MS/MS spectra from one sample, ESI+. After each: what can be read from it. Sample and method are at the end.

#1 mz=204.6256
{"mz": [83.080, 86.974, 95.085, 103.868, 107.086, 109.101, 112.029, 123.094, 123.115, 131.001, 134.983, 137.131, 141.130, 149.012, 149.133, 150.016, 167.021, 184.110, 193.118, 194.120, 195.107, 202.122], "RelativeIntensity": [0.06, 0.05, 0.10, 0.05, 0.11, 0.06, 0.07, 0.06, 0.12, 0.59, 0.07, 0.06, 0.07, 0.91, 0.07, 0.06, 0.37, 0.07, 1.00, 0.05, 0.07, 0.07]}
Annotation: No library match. No formula scored well. It comes off at 8.9 min.

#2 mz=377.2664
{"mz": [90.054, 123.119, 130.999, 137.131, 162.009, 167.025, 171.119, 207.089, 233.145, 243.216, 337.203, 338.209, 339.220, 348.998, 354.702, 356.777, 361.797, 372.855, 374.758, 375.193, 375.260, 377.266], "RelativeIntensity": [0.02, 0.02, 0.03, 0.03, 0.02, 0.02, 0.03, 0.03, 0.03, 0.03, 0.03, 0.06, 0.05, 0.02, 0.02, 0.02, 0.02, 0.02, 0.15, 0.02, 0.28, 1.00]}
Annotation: Tentative composition C23H37O4+. This scan alone may not settle the call. It comes off at 9.0 min.

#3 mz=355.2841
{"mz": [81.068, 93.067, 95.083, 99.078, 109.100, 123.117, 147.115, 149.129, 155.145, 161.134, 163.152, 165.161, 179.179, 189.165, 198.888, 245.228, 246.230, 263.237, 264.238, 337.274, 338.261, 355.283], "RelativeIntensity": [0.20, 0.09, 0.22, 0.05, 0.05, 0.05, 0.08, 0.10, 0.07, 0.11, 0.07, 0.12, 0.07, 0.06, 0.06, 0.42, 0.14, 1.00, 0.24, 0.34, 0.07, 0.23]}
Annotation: Fragments: 337.274 C21H37O3+, 263.237 C18H31O+, 179.179 C13H23+, 109.100 C8H13+. Probably MG 18:2, C21H38O4, as [M+H]+. It comes off at 9.1 min.

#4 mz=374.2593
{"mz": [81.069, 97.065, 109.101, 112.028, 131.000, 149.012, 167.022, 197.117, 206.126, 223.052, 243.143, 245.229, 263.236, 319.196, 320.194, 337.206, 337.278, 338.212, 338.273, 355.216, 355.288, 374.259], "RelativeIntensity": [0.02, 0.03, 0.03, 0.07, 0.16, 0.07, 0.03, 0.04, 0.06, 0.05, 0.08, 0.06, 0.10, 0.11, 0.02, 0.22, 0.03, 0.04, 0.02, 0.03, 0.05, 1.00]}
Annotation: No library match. No formula scored well. By mass alone: 109.101 C8H13+, 97.065 C6H9O+. It comes off at 9.1 min.

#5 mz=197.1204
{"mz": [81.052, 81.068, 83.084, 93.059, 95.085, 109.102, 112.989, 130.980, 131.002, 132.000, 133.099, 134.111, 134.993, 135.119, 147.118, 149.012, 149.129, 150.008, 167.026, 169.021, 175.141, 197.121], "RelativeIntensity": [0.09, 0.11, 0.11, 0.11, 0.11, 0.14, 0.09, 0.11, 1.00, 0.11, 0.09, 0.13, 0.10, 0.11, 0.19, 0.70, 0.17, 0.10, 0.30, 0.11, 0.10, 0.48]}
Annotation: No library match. No formula scored well. It comes off at 9.1 min.

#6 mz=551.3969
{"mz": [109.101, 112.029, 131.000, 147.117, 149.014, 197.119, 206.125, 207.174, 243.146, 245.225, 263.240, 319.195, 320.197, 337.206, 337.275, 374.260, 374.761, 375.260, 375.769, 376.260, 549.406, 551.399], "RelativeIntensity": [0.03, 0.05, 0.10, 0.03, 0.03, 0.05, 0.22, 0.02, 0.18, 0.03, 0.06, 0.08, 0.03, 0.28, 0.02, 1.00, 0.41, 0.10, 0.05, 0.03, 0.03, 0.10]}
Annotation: Tentative composition C31H56N2O4P+. Another ion of the same compound would help confirm this. It comes off at 9.2 min.

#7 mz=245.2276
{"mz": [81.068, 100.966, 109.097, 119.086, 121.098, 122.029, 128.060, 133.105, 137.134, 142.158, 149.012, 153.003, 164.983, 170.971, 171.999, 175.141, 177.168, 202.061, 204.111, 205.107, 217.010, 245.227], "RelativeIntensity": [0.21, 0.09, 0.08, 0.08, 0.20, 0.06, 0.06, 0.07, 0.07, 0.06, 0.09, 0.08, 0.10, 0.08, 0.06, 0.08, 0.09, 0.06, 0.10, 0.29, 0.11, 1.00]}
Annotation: The ion is C18H29+. This scan alone may not settle the call. It comes off at 9.3 min.

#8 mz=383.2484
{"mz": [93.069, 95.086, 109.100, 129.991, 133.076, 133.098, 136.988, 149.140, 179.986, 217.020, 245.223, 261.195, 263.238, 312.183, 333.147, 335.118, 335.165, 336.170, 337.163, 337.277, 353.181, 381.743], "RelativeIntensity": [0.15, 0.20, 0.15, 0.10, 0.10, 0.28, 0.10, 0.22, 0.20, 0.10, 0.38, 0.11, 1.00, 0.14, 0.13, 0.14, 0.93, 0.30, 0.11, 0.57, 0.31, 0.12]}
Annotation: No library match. No formula scored well. By mass alone: 149.140 C5H17N4O+, 95.086 C7H11+. It comes off at 9.3 min.

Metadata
Species: Mus musculus
Acquired on: maXis
Preparation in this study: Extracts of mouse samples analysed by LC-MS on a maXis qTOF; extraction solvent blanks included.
Genotype: Iga knockout
Model: MUP-uPA
Title: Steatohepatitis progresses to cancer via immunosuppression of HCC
Keywords: HCC, NAFLD, NASH
